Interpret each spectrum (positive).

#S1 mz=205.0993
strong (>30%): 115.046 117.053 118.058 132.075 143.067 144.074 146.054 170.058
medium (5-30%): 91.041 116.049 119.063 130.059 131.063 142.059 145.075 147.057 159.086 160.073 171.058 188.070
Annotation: Ion formula probably C11H13N2O2+. A better scan would help confirm this. Some main peaks are unassigned, so the spectrum may be mixed. Retention time: 1.8 min.

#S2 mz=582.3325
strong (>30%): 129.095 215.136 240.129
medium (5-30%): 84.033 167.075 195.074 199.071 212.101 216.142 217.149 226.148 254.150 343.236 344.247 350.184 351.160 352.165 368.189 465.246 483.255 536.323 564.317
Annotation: Ion C26H44N7O8+, likely [M+H]+ of C26H43N7O8; structure open. A better scan would help confirm this. (p = 0.71). Retention time: 1.8 min.
Peaks:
  564.317 C26H42N7O7+ loss of H2O
  536.323 C25H42N7O6+ loss of CH2O2
  483.255 C21H35N6O7+ loss of C5H9NO
  351.160 C11H23N6O7+
  254.150 C12H20N3O3+
  240.129 C6H18N5O5+

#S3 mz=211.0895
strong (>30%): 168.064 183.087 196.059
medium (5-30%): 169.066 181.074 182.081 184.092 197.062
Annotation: Ion formula probably C13H11N2O+. A better scan would help confirm this. Some main peaks are unassigned, so the spectrum may be mixed. Retention time: 1.9 min.

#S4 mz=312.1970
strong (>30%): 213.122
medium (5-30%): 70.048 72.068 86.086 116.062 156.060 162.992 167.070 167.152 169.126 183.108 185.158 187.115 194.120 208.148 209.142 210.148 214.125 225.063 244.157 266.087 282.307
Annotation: Ion formula probably C20H26NO2+. A better scan would help confirm this. Some main peaks are unassigned, so the spectrum may be mixed. Retention time: 1.9 min.

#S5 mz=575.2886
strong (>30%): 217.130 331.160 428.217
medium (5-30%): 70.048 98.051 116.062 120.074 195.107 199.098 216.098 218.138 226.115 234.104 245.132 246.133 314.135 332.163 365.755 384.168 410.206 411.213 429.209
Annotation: [M+H]+ of C27H38N6O8; probably NC(=O)CCC(NC(=O)C1CCCN1C(=O)C1CCCN1C(=O)C(N)Cc1ccccc1)C(=O)NC(CO)C(=O)O or a near isomer. Class: Polypeptides. A better scan would help confirm this. (p = 0.70). Retention time: 1.9 min.
Peaks:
  245.132 C19H17+
  234.104 C15H12N3+
  226.115 C5H16N5O5+
  217.130 C8H17N4O3+
  216.098 C8H14N3O4+
  195.107 C5H15N4O4+
Candidates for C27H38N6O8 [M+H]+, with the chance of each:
  0.70 NC(=O)CCC(NC(=O)C1CCCN1C(=O)C1CCCN1C(=O)C(N)Cc1ccccc1)C(=O)NC(CO)C(=O)O
  0.30 other

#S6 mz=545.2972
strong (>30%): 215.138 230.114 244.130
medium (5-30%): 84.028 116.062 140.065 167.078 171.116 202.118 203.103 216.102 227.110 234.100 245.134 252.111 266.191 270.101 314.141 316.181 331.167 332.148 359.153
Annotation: Ion C23H41N6O9+, likely [M+H]+ of C23H40N6O9; structure open. A better scan would help confirm this. (p = 0.91). Retention time: 1.9 min.
Peaks:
  332.148 C13H22N3O7+
  331.167 C11H27N2O9+
  316.181 C9H26N5O7+
  314.141 C11H24NO9+
  266.191 C19H24N+
  244.130 C10H18N3O4+
  230.114 C9H16N3O4+
  216.102 C13H14NO2+
  215.138 C10H19N2O3+
  202.118 C8H16N3O3+
  171.116 C13H15+
Candidates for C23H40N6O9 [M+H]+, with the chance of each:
  0.19 CC(C)C(NC(=O)C1CCCN1C(=O)C(NC(=O)C(CCC(N)=O)NC(=O)C(N)C(C)O)C(C)O)C(=O)O (in silico)
  0.81 other

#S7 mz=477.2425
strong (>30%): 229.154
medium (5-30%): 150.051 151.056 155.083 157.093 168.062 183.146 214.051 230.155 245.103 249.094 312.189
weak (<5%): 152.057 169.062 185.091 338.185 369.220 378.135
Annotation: Ion C20H37N4O7S+, likely [M+H]+ of C20H36N4O7S; structure open. A better scan would help confirm this. (p = 0.80). Retention time: 2.0 min.
Peaks:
  378.135 C14H24N3O7S+ loss of C6H13N
  229.154 C11H21N2O3+
  185.091 C8H13N2O3+
  169.062 C7H9N2O3+
  168.062 C3H10N3O5+
  155.083 C7H11N2O2+
  151.056 C12H7+
  150.051 C3H8N3O4+
Candidates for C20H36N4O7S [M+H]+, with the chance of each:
  0.07 CCC(C)C(NC(=O)C1CCCN1C(=O)C(CCS(C)=O)NC(=O)C(N)C(C)O)C(=O)O (in silico)
  0.03 CC(C)CC(NC(=O)C1CCCN1C(=O)C(CCS(C)=O)NC(=O)C(N)C(C)O)C(=O)O (in silico)
  0.90 other

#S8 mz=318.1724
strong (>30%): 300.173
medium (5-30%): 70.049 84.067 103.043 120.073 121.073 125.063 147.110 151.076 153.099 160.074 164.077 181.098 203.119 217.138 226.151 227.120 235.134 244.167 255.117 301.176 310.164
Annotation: Ion formula probably C18H24NO4+. A better scan would help confirm this. Some main peaks are unassigned, so the spectrum may be mixed. Retention time: 2.1 min.

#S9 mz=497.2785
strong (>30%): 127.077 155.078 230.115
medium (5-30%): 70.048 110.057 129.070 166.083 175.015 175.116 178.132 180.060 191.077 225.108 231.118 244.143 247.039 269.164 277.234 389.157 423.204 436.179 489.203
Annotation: Ion formula probably C22H37N6O7+. Possibly formed in the source. (p = 0.67). Retention time: 2.1 min.
Peaks:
  277.234 C11H29N6O2+
  191.077 C5H11N4O4+
  166.083 C4H12N3O4+
  129.070 C10H9+

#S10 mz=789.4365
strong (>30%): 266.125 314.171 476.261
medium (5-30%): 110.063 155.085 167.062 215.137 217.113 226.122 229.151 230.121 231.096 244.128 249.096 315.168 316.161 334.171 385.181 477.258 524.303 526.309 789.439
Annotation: Ion formula probably C36H57N10O10+. A better scan would help confirm this. (p = 0.61). Retention time: 2.1 min.
Peaks:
  226.122 C15H16NO+
  167.062 C11H7N2+
  155.085 C12H11+

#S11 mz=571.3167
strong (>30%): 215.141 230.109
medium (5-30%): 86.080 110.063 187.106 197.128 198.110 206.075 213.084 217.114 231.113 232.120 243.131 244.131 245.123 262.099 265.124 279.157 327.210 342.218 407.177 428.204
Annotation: Ion C25H43N6O9+, likely [M+H]+ of C25H42N6O9; structure open. A better scan would help confirm this. (p = 0.85). Retention time: 2.2 min.
Peaks:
  342.218 C20H28N3O2+
  243.131 C6H19N4O6+
  213.084 C4H13N4O6+
  197.128 C10H17N2O2+
Candidates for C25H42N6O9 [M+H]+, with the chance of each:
  0.40 CCC(C)C(NC(=O)C(N)CCC(=O)O)C(=O)NC(C(=O)N1CCCC1C(=O)NC(CC(N)=O)C(=O)O)C(C)C
  0.60 other

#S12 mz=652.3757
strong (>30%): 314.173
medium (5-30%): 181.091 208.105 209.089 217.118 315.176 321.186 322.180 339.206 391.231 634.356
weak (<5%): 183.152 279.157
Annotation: Ion C30H50N7O9+, likely [M+H]+ of C30H49N7O9; structure open. (p = 0.87). Retention time: 2.2 min.
Peaks:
  634.356 C30H48N7O8+ loss of H2O
  209.089 C5H13N4O5+
  208.105 C5H14N5O4+
Candidates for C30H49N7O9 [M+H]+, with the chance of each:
  0.13 CC(C)CC(NC(=O)C1CCCN1C(=O)C(N)CCC(N)=O)C(=O)N1CCCC1C(=O)N1CCCC1C(=O)NC(C(=O)O)C(C)O (in silico)
  0.87 other

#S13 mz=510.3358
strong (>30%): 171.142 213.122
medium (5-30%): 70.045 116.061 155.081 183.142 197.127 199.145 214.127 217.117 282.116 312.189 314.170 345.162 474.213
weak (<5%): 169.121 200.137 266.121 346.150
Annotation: Ion formula probably C25H44N5O6+. A better scan would help confirm this. (p = 0.71). Retention time: 2.2 min.
Peaks:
  314.170 C14H24N3O5+
  217.117 C9H17N2O4+
  200.137 C9H18N3O2+
  199.145 C10H19N2O2+
  197.127 C10H17N2O2+
  155.081 C7H11N2O2+
Candidates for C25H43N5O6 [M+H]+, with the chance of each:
  0.46 CC(C)C(N)C(=O)NC(C(=O)NC(C(=O)N1CCCC1C(=O)N1CCCC1C(=O)O)C(C)C)C(C)C
  0.54 other

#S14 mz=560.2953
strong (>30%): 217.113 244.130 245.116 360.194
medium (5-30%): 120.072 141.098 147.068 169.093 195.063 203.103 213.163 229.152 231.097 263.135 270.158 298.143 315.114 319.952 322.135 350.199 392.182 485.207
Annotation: Ion C24H42N5O10+, likely [M+H]+ of C24H41N5O10; structure open. A better scan would help confirm this. (p = 0.92). Retention time: 2.2 min.
Peaks:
  322.135 C10H20N5O7+
  315.114 C8H19N4O9+
  263.135 C9H19N4O5+
  231.097 C9H15N2O5+
  213.163 C16H21+
  203.103 C8H15N2O4+
Candidates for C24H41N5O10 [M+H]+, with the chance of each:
  0.11 CCC(C)C(NC(=O)C(CCC(=O)O)NC(=O)C(N)C(C)O)C(=O)N1CCCC1C(=O)NC(C(=O)O)C(C)O (in silico)
  0.07 CC(C)CC(NC(=O)C(CCC(=O)O)NC(=O)C(N)C(C)O)C(=O)N1CCCC1C(=O)NC(C(=O)O)C(C)O (in silico)
  0.82 other

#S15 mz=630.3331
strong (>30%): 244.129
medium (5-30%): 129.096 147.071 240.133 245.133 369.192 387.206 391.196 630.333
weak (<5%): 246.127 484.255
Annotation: Ion formula probably C30H44N7O8+. A better scan would help confirm this. (p = 0.70). Retention time: 2.3 min.
Peaks:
  246.127 C18H16N+
Candidates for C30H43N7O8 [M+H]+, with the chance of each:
  0.14 NCCCCC(NC(=O)C1CCC(=O)N1)C(=O)NC(Cc1ccccc1)C(=O)N1CCCC1C(=O)NC(CCC(N)=O)C(=O)O (in silico)
  0.86 other

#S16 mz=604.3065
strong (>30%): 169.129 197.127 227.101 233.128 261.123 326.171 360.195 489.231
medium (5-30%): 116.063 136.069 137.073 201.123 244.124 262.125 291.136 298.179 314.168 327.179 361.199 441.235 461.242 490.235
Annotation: [M+H]+ of C29H41N5O9; probably beta-casochemotide-1, CC(C)C(NC(=O)C1CCCN1C(=O)C(N)Cc1ccc(O)cc1)C(=O)NC(CCC(=O)O)C(=O)N1CCCC1C(=O)O or a near isomer. (p = 0.71). Retention time: 2.3 min.
Peaks:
  489.231 C24H33N4O7+
  261.123 C14H17N2O3+
  244.124 C5H18N5O6+
  233.128 C13H17N2O2+
  227.101 C10H15N2O4+
  201.123 C9H17N2O3+
  197.127 C10H17N2O2+
Candidates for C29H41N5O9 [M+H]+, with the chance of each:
  0.71 beta-casochemotide-1, CC(C)C(NC(=O)C1CCCN1C(=O)C(N)Cc1ccc(O)cc1)C(=O)NC(CCC(=O)O)C(=O)N1CCCC1C(=O)O
  0.29 other

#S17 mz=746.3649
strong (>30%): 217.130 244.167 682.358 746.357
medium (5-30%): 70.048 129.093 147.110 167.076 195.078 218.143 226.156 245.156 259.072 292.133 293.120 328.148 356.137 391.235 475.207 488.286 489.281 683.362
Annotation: Ion formula probably C35H52N7O9S+. A better scan would help confirm this. (p = 0.67). Retention time: 2.3 min.
Peaks:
  746.357 precursor
  226.156 C11H20N3O2+
  218.143 C8H20N5S+
  217.130 C8H17N4O3+
  129.093 C7H13O2+
Candidates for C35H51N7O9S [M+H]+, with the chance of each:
  0.12 CS(=O)CCC(NC(=O)C1CCC(=O)N1)C(=O)N1CCCC1C(=O)NC(Cc1ccccc1)C(=O)N1CCCC1C(=O)NC(CCCCN)C(=O)O (in silico)
  0.88 other

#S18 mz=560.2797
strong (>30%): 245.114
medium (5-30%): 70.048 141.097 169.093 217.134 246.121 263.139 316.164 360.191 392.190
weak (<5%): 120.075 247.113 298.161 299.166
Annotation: [M+H]+ of C27H37N5O8; probably CC(N)C(=O)N1CCCC1C(=O)NC(Cc1ccccc1)C(=O)N1CCCC1C(=O)NC(CCC(=O)O)C(=O)O or a near isomer. (p = 0.72). Retention time: 2.3 min.
Peaks:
  299.166 C19H23O3+
  263.139 C14H19N2O3+
  247.113 C18H15O+
  245.114 C10H17N2O5+
  217.134 C13H17N2O+
  120.075 C3H10N3O2+
Candidates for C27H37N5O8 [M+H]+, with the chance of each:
  0.72 CC(N)C(=O)N1CCCC1C(=O)NC(Cc1ccccc1)C(=O)N1CCCC1C(=O)NC(CCC(=O)O)C(=O)O
  0.28 other

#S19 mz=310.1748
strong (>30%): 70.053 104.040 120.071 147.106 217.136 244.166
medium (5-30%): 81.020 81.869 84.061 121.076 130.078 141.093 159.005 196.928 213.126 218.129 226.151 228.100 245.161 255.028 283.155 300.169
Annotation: Ion formula probably C19H21FN3+. A better scan would help confirm this. Some main peaks are unassigned, so the spectrum may be mixed. Retention time: 2.4 min.

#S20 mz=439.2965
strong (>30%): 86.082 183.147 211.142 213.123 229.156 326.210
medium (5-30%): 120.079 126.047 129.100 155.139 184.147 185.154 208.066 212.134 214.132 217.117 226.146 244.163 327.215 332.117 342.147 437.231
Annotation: Ion C22H39N4O5+, likely [M+H]+ of C22H38N4O5; structure open. Class: Polypeptides. A better scan would help confirm this. (p = 0.84). Retention time: 2.4 min.
Peaks:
  217.117 C9H17N2O4+
  213.123 C10H17N2O3+
  183.147 C10H19N2O+
  120.079 C8H10N+
Candidates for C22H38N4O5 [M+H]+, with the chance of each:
  0.06 CCC(C)C(N)C(=O)N1CCCC1C(=O)NC(CC(C)C)C(=O)N1CCCC1C(=O)O (in silico)
  0.05 CC(C)CC(N)C(=O)N1CCCC1C(=O)NC(CC(C)C)C(=O)N1CCCC1C(=O)O (in silico)
  0.03 CCC(C)C(NC(=O)C1CCCN1C(=O)C(N)CC(C)C)C(=O)N1CCCC1C(=O)O (in silico)
  0.86 other

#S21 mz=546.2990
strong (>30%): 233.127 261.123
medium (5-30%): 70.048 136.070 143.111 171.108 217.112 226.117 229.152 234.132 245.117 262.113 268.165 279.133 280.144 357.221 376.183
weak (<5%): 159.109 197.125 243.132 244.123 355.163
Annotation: Ion formula probably C27H40N5O7+. A better scan would help confirm this. (p = 0.73). Retention time: 2.4 min.
Peaks:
  279.133 C14H19N2O4+
  268.165 C13H22N3O3+
  262.113 C8H16N5O5+
  261.123 C14H17N2O3+
  245.117 C15H17O3+
  244.123 C5H18N5O6+
  197.125 C5H17N4O4+
  136.070 C3H10N3O3+
Candidates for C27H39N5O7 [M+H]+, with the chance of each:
  0.39 CC(N)C(=O)NC(C(=O)N1CCCC1C(=O)NC(Cc1ccc(O)cc1)C(=O)N1CCCC1C(=O)O)C(C)C
  0.61 other

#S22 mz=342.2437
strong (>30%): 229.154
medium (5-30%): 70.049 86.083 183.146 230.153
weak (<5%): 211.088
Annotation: Ion formula probably C22H32NO2+. A better scan would help confirm this. Some main peaks are unassigned, so the spectrum may be mixed. Retention time: 2.4 min.

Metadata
Organism: Pseudomonas aeruginosa
Mass spectrometer: microTOF LC
Study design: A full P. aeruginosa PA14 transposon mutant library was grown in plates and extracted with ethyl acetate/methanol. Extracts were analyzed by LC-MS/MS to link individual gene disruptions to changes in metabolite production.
Extract: ethyl acetate/methanol
Strain: PA14
Genotype: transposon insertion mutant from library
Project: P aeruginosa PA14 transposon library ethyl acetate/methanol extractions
Keywords: proteomics
